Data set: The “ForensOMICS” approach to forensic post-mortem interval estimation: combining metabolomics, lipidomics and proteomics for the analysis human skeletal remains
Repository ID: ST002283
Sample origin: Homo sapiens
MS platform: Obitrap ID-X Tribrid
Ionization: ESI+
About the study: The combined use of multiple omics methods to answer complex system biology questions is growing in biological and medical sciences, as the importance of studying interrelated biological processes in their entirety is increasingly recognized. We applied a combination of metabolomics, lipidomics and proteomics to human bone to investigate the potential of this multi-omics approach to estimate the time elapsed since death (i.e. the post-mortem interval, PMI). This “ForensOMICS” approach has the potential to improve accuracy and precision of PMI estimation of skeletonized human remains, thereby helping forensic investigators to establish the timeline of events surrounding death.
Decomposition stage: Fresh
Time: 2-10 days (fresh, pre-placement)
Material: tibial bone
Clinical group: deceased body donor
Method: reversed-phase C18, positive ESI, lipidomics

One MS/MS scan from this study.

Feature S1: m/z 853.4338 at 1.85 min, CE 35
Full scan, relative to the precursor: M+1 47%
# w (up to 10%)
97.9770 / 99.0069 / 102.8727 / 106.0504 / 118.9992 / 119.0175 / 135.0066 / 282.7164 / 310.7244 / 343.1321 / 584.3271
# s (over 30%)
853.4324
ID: Ion formula probably C42H70KO15+. This ion alone may not settle the call.
